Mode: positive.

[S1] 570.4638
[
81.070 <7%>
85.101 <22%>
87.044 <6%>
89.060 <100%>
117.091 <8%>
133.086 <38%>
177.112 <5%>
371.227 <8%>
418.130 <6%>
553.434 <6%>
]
Low-mass fragments fit 133.086 C6H13O3+, 117.091 C6H13O2+, 89.060 C4H9O2+, 87.044 C4H7O2+, 85.101 C6H13+, 81.070 C6H9+. Observed at 407 s.

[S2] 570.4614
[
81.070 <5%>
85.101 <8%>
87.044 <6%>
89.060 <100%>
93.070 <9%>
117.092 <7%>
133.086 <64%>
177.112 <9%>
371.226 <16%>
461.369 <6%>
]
Low-mass fragments fit 133.086 C6H13O3+, 93.070 C7H9+, 89.060 C4H9O2+, 87.044 C4H7O2+, 85.101 C6H13+. Observed at 408 s.

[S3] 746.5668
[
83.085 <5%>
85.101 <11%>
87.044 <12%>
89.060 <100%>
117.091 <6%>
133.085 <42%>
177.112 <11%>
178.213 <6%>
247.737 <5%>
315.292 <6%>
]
Low-mass fragments fit 117.091 C6H13O2+, 89.060 C4H9O2+, 87.044 C4H7O2+, 85.101 C6H13+, 83.085 C6H11+. Observed at 409 s.

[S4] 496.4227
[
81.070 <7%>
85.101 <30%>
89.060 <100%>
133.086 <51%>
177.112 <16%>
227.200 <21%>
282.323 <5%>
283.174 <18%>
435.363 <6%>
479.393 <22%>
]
Likely formula C26H54O7 ([M+NH4]+, ion C26H58NO7+). A better scan would help confirm this. Estimated probability 0.79. Observed at 409 s.
Structure candidates for C26H54O7 [M+NH4]+, most likely first: 3,6,9,12,15,18-Hexaoxadotriacontan-1-ol, CCCCCCCCCCCCCCOCCOCCOCCOCCOCCOCCO, p=29%; not listed, p=71%
Assigned peaks: 81.070 = C6H9+; 85.101 = C6H13+; 227.200 = C14H27O2+; 283.174 = C12H27O7+; 479.393 = C26H55O7+ (NH3 lost)

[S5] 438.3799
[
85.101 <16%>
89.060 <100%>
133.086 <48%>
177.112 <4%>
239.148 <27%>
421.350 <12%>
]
[M+NH4]+ of C23H48O6; a weak lead is 2-[2-[2-[2-(2-tridecoxyethoxy)ethoxy]ethoxy]ethoxy]ethanol, CCCCCCCCCCCCCOCCOCCOCCOCCOCCO or something close to it. Class: Organooxygen compounds. A better scan would help confirm this. Estimated probability 0.51. Observed at 411 s.
Structure candidates for C23H48O6 [M+NH4]+, most likely first: 2-[2-[2-[2-(2-tridecoxyethoxy)ethoxy]ethoxy]ethoxy]ethanol, CCCCCCCCCCCCCOCCOCCOCCOCCOCCO, p=23%; not listed, p=77%
Assigned peaks: 85.101 = C6H13+; 239.148 = C10H23O6+; 421.350 = C23H49O6+ (NH3 lost)

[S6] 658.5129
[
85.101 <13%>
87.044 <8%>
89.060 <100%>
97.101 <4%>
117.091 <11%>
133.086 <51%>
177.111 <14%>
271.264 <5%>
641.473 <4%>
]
[M+NH4]+ of C33H68O11; a weak lead is C13-Alcohol-10-ethoxylate, CCCCCCCCCCCCCOCCOCCOCCOCCOCCOCCOCCOCCOCCOCCO or something close to it. Estimated probability 0.52. Observed at 411 s.
Structure candidates for C33H68O11 [M+NH4]+, most likely first: C13-Alcohol-10-ethoxylate, CCCCCCCCCCCCCOCCOCCOCCOCCOCCOCCOCCOCCOCCOCCO, p=41%; CC(C)CCCCCCCCCCOCCOCCOCCOCCOCCOCCOCCOCCOCCOCCO, p=5%; not listed, p=54%
Assigned peaks: 85.101 = C6H13+; 87.044 = C4H7O2+; 89.060 = C4H9O2+; 97.101 = C7H13+; 117.091 = C6H13O2+; 133.086 = C6H13O3+; 177.111 = C8H17O4+

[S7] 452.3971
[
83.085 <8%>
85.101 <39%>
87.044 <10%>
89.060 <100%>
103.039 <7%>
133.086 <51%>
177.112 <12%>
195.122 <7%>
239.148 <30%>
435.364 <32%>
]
Low-mass fragments fit 133.086 C6H13O3+, 103.039 C4H7O3+, 89.060 C4H9O2+, 87.044 C4H7O2+, 85.101 C6H13+, 83.085 C6H11+. Observed at 415 s.

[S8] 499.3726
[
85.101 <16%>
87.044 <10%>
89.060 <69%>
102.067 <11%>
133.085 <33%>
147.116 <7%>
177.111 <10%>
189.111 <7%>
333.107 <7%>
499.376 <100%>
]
Tentative composition C30H52NaO4+. A better scan would help confirm this. Estimated probability 0.68. Observed at 420 s.
Assigned peaks: 85.101 = C6H13+; 87.044 = C4H7O2+; 147.116 = C11H15+; 189.111 = C9H17O4+; 499.376 = precursor

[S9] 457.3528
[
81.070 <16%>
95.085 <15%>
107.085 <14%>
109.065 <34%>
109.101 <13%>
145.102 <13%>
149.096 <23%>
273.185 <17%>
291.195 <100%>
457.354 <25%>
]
Tentative formulas, best first: C27H45N4O2+ (95% of fragment height). Low-mass fragments fit 149.096 C10H13O+, 109.101 C8H13+, 109.065 C7H9O+, 107.085 C8H11+, 95.085 C7H11+, 81.070 C6H9+. Observed at 421 s.

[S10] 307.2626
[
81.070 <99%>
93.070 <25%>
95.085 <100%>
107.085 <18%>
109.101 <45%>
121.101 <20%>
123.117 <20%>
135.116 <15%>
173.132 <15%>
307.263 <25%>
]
Likely formula C20H34O2 ([M+H]+, ion C20H35O2+). Estimated probability 0.96. Observed at 427 s.
Assigned peaks: 81.070 = C6H9+; 93.070 = C7H9+; 95.085 = C7H11+; 107.085 = C8H11+; 109.101 = C8H13+; 121.101 = C9H13+; 123.117 = C9H15+; 135.116 = C10H15+; 307.263 = precursor

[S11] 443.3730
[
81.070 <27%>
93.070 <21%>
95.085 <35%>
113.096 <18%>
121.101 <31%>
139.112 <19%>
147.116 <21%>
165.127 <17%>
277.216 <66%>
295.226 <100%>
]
Tentative formulas, best first: C26H51O5+ (80% of fragment height). Top candidate: [M+H]+ of C26H50O5. If C26H51O5+: fragments: 165.127 C11H17O+, 147.116 C11H15+, 139.112 C9H15O+, 121.101 C9H13+, 113.096 C7H13O+, 95.085 C7H11+, 93.070 C7H9+, 81.070 C6H9+. Observed at 434 s.

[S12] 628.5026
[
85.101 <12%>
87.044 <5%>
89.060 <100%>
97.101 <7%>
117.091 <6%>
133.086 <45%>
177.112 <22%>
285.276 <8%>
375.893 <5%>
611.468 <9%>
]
Low-mass fragments fit 133.086 C6H13O3+, 117.091 C6H13O2+, 97.101 C7H13+, 89.060 C4H9O2+, 85.101 C6H13+. Observed at 434 s.

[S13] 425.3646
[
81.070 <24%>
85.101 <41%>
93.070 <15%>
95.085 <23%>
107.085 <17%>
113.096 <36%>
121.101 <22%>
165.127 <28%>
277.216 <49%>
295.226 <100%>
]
Low-mass fragments fit 165.127 C11H17O+, 121.101 C9H13+, 113.096 C7H13O+, 107.085 C8H11+, 95.085 C7H11+, 93.070 C7H9+, 85.101 C6H13+, 81.070 C6H9+. Observed at 438 s.

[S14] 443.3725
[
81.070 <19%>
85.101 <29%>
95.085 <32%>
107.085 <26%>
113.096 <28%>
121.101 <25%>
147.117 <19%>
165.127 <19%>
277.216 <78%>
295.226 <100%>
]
Tentative formulas, best first: C26H51O5+ (80% of fragment height). Top candidate: [M+H]+ of C26H50O5. If C26H51O5+: fragments: 165.127 C11H17O+, 147.117 C11H15+, 121.101 C9H13+, 113.096 C7H13O+, 107.085 C8H11+, 95.085 C7H11+, 85.101 C6H13+, 81.070 C6H9+. Observed at 439 s.

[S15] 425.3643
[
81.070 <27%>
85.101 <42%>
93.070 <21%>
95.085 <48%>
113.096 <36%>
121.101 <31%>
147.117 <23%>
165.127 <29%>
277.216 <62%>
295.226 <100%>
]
Low-mass fragments fit 147.117 C11H15+, 121.101 C9H13+, 113.096 C7H13O+, 95.085 C7H11+, 93.070 C7H9+, 85.101 C6H13+, 81.070 C6H9+. Observed at 451 s.

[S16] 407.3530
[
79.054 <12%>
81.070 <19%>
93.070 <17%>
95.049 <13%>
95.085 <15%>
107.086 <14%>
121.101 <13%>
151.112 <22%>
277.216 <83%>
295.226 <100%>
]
Tentative composition C26H47O3+. Estimated probability 0.56. Observed at 452 s.
Structure candidates for C26H46O3 [M+H]+, most likely first: 2-ethylhexyl 9-(5-pentylfuran-2-yl)nonanoate, CCCCCc1ccc(CCCCCCCCC(=O)OCC(CC)CCCC)o1, p=10%; 2-ethylhexyl 8-(5-hexylfuran-2-yl)octanoate, CCCCCCc1ccc(CCCCCCCC(=O)OCC(CC)CCCC)o1, p=7%; not listed, p=83%
Assigned peaks: 79.054 = C6H7+; 81.070 = C6H9+; 93.070 = C7H9+; 95.049 = C6H7O+; 95.085 = C7H11+; 107.086 = C8H11+; 121.101 = C9H13+; 151.112 = C10H15O+; 277.216 = C18H29O2+; 295.226 = C18H31O3+

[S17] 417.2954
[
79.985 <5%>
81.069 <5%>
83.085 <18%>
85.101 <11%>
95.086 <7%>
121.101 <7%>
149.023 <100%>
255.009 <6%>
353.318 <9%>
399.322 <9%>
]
Low-mass fragments fit 121.101 C9H13+, 95.086 C7H11+, 85.101 C6H13+, 83.085 C6H11+, 81.069 C6H9+. Observed at 455 s.

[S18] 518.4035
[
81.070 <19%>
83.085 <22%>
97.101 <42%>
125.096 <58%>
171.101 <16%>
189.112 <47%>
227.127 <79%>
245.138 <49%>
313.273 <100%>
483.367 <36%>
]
Tentative composition C28H56NO7+. Observed at 460 s.
Assigned peaks: 81.070 = C6H9+; 83.085 = C6H11+; 97.101 = C7H13+; 125.096 = C8H13O+; 171.101 = C9H15O3+; 189.112 = C9H17O4+; 227.127 = C12H19O4+; 245.138 = C12H21O5+; 313.273 = C19H37O3+; 483.367 = C28H51O6+ (H2O + NH3 lost)

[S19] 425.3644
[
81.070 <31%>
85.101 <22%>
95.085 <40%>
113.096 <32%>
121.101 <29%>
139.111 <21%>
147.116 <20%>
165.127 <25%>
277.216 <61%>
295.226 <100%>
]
Low-mass fragments fit 165.127 C11H17O+, 147.116 C11H15+, 139.111 C9H15O+, 121.101 C9H13+, 113.096 C7H13O+, 95.085 C7H11+, 85.101 C6H13+, 81.070 C6H9+. Observed at 460 s.

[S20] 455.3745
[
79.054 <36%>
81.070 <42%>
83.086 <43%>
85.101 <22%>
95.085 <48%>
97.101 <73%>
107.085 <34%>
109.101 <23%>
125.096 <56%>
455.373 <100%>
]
Tentative formulas, best first: C28H47N4O+ (84% of fragment height). Low-mass fragments fit 125.096 C8H13O+, 109.101 C8H13+, 107.085 C8H11+, 97.101 C7H13+, 95.085 C7H11+, 85.101 C6H13+, 83.086 C6H11+, 81.070 C6H9+, 79.054 C6H7+. Observed at 467 s.

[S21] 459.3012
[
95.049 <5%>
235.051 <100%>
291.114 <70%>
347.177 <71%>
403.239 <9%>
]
Likely formula C28H43O3P ([M+H]+, ion C28H44O3P+). Class: Benzene and substituted derivatives. Estimated probability 0.90. Observed at 506 s.
Structure candidates for C28H43O3P [M+H]+, most likely first: bis(2,4-ditert-butylphenyl) hydrogen phosphite, CC(C)(C)c1ccc(OP(O)Oc2ccc(C(C)(C)C)cc2C(C)(C)C)c(C(C)(C)C)c1, p=49%; bis(3,5-ditert-butylphenyl) hydrogen phosphite, CC(C)(C)c1cc(OP(O)Oc2cc(C(C)(C)C)cc(C(C)(C)C)c2)cc(C(C)(C)C)c1, p=3%; bis(3,4-ditert-butylphenyl) hydrogen phosphite, CC(C)(C)c1ccc(OP(O)Oc2ccc(C(C)(C)C)c(C(C)(C)C)c2)cc1C(C)(C)C, p=3%; not listed, p=45%
Assigned peaks: 235.051 = C12H12O3P+; 291.114 = C16H20O3P+; 347.177 = C20H28O3P+; 403.239 = C24H36O3P+ (C4H8 lost)

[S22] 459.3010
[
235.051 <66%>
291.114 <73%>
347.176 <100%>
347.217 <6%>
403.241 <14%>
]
Likely formula C28H43O3P ([M+H]+, ion C28H44O3P+). Class: Benzene and substituted derivatives. Estimated probability 0.90. Observed at 511 s.
Structure candidates for C28H43O3P [M+H]+, most likely first: bis(2,4-ditert-butylphenyl) hydrogen phosphite, CC(C)(C)c1ccc(OP(O)Oc2ccc(C(C)(C)C)cc2C(C)(C)C)c(C(C)(C)C)c1, p=49%; bis(3,5-ditert-butylphenyl) hydrogen phosphite, CC(C)(C)c1cc(OP(O)Oc2cc(C(C)(C)C)cc(C(C)(C)C)c2)cc(C(C)(C)C)c1, p=3%; bis(3,4-ditert-butylphenyl) hydrogen phosphite, CC(C)(C)c1ccc(OP(O)Oc2ccc(C(C)(C)C)c(C(C)(C)C)c2)cc1C(C)(C)C, p=3%; not listed, p=45%
Assigned peaks: 235.051 = C12H12O3P+; 291.114 = C16H20O3P+; 347.176 = C20H28O3P+

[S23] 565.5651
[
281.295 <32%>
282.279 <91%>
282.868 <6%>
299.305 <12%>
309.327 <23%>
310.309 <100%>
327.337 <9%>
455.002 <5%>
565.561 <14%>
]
Likely N-[2-(hexadecanoylamino)ethyl]octadecanamide, CCCCCCCCCCCCCCCCCC(=O)NCCNC(=O)CCCCCCCCCCCCCCC or a close isomer (C36H72N2O2, [M+H]+). Class: Fatty Acyls. Estimated probability 0.73. Observed at 518 s.
Structure candidates for C36H72N2O2 [M+H]+, most likely first: N-[2-(hexadecanoylamino)ethyl]octadecanamide, CCCCCCCCCCCCCCCCCC(=O)NCCNC(=O)CCCCCCCCCCCCCCC, p=73%; not listed, p=27%
Assigned peaks: 281.295 = C18H37N2+; 282.279 = C18H36NO+; 299.305 = C18H39N2O+; 309.327 = C20H41N2+; 310.309 = C20H40NO+; 327.337 = C20H43N2O+; 565.561 = precursor

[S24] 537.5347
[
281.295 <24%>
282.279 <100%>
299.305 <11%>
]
Likely N-[2-(hexadecanoylamino)ethyl]hexadecanamide, CCCCCCCCCCCCCCCC(=O)NCCNC(=O)CCCCCCCCCCCCCCC or a close isomer (C34H68N2O2, [M+H]+). Class: Fatty Acyls. Estimated probability 0.73. Observed at 524 s.
Structure candidates for C34H68N2O2 [M+H]+, most likely first: N-[2-(hexadecanoylamino)ethyl]hexadecanamide, CCCCCCCCCCCCCCCC(=O)NCCNC(=O)CCCCCCCCCCCCCCC, p=73%; 2-hexyl-N-[2-(2-hexyldecanoylamino)ethyl]decanamide, CCCCCCCCC(CCCCCC)C(=O)NCCNC(=O)C(CCCCCC)CCCCCCCC, p=4%; not listed, p=23%
Assigned peaks: 281.295 = C18H37N2+; 282.279 = C18H36NO+; 299.305 = C18H39N2O+

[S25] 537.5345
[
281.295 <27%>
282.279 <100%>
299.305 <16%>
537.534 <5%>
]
Likely N-[2-(hexadecanoylamino)ethyl]hexadecanamide, CCCCCCCCCCCCCCCC(=O)NCCNC(=O)CCCCCCCCCCCCCCC or a close isomer (C34H68N2O2, [M+H]+). Class: Fatty Acyls. Estimated probability 0.73. Observed at 534 s.
Structure candidates for C34H68N2O2 [M+H]+, most likely first: N-[2-(hexadecanoylamino)ethyl]hexadecanamide, CCCCCCCCCCCCCCCC(=O)NCCNC(=O)CCCCCCCCCCCCCCC, p=73%; 2-hexyl-N-[2-(2-hexyldecanoylamino)ethyl]decanamide, CCCCCCCCC(CCCCCC)C(=O)NCCNC(=O)C(CCCCCC)CCCCCCCC, p=4%; not listed, p=23%
Assigned peaks: 281.295 = C18H37N2+; 282.279 = C18H36NO+; 299.305 = C18H39N2O+; 537.534 = precursor

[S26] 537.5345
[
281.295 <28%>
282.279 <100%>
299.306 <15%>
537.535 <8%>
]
Likely N-[2-(hexadecanoylamino)ethyl]hexadecanamide, CCCCCCCCCCCCCCCC(=O)NCCNC(=O)CCCCCCCCCCCCCCC or a close isomer (C34H68N2O2, [M+H]+). Estimated probability 0.73. Observed at 539 s.
Structure candidates for C34H68N2O2 [M+H]+, most likely first: N-[2-(hexadecanoylamino)ethyl]hexadecanamide, CCCCCCCCCCCCCCCC(=O)NCCNC(=O)CCCCCCCCCCCCCCC, p=73%; 2-hexyl-N-[2-(2-hexyldecanoylamino)ethyl]decanamide, CCCCCCCCC(CCCCCC)C(=O)NCCNC(=O)C(CCCCCC)CCCCCCCC, p=4%; not listed, p=23%
Assigned peaks: 281.295 = C18H37N2+; 282.279 = C18H36NO+; 299.306 = C18H39N2O+; 537.535 = precursor

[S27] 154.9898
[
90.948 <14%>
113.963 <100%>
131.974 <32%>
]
Likely inorganic or metal-containing ion. Estimated probability 0.80. Observed at 586 s.

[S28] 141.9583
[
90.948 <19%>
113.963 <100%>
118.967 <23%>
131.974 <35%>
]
Likely inorganic or metal-containing ion. Estimated probability 0.80. Observed at 592 s.

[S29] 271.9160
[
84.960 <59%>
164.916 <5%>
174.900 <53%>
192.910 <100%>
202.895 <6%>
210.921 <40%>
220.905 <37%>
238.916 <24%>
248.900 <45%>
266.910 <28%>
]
Likely inorganic or metal-containing ion. Estimated probability 0.80. Observed at 592 s.

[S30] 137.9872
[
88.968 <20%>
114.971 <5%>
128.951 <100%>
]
Likely inorganic or metal-containing ion. Estimated probability 0.80. Observed at 593 s.

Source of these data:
Study organism: Homo sapiens
Mass spectrometer: Q Exactive
Study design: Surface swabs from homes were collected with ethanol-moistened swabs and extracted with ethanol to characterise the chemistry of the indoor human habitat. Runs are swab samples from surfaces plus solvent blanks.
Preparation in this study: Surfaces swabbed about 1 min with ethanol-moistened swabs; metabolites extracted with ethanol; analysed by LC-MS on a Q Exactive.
Setting: house
Extract: ethanol
Material: surface swab
Title: Homechem LCMS data
